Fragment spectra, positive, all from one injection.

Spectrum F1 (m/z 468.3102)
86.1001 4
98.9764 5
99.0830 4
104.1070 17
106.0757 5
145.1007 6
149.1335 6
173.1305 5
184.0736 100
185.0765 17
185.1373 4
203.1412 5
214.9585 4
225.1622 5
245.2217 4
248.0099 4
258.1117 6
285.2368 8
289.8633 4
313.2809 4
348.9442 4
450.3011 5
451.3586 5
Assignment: Fragments with one fitting formula: 145.1007 C11H13+, 104.1070 C5H14NO+. Eluted at 5.9 min.

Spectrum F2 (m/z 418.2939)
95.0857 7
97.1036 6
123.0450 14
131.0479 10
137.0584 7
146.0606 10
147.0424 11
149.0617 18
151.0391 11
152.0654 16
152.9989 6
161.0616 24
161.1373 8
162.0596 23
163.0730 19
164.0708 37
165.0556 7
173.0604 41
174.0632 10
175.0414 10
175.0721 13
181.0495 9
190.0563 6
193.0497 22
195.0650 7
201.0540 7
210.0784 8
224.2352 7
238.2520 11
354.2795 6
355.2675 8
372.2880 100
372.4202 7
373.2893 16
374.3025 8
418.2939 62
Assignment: Ion formula probably C25H40NO4+. A better scan would help confirm this. (p = 0.89). Eluted at 6.0 min.
Annotated peaks: 95.0857 C7H11+; 146.0606 C9H8NO+; 151.0391 C8H7O3+; 164.0708 C9H10NO2+; 173.0604 C11H9O2+; 181.0495 C9H9O4+; 193.0497 C10H9O4+; 195.0650 C10H11O4+; 201.0540 C12H9O3+; 238.2520 C16H32N+; 354.2795 C24H36NO+; 372.2880 C24H38NO2+; 418.2939 C25H40NO4+ (precursor)

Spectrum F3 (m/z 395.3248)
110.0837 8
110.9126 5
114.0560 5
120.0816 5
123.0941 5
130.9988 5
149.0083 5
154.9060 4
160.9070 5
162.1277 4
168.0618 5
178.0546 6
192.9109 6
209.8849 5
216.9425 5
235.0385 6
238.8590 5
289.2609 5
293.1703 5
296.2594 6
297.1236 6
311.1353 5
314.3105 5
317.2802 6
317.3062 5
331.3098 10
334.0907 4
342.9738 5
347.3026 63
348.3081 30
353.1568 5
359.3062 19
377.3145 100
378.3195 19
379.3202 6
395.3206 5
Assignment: Ion formula probably C23H43N2O3+. A better scan would help confirm this. (p = 0.79). Eluted at 6.1 min.
Annotated peaks: 162.1277 C11H16N+; 317.2802 C17H37N2O3+; 331.3098 C22H39N2+; 359.3062 C23H39N2O+; 377.3145 C23H41N2O2+

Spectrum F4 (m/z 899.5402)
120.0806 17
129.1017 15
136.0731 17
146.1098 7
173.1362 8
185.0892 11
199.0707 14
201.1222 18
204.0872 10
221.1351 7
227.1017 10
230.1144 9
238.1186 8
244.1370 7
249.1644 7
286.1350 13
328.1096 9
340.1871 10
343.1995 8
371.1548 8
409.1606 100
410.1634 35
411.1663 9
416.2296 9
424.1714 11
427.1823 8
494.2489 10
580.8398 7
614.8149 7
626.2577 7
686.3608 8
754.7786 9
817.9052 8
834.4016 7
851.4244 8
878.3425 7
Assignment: Fragments with one fitting formula: 129.1017 C6H13N2O+, 120.0806 C8H10N+. Eluted at 5.5 min.

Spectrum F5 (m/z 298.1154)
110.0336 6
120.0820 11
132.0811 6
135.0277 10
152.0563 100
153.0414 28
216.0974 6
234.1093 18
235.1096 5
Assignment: Ion formula probably C11H16N5O5+. A better scan would help confirm this. (p = 0.62). Eluted at 0.5 min.
Annotated peaks: 132.0811 C9H10N+; 135.0277 C4H7O5+; 152.0563 C5H6N5O+; 153.0414 C5H5N4O2+; 216.0974 C8H14N3O4+

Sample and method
Sample origin: Mus musculus
Mass spectrometer: impact
Study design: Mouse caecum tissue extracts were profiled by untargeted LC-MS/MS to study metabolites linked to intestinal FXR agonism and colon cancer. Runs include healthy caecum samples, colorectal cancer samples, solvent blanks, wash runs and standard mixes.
Material: caecum tissue
Health: healthy
Method: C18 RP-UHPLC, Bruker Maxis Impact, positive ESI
Extract: methanol-water (1:1)
Project: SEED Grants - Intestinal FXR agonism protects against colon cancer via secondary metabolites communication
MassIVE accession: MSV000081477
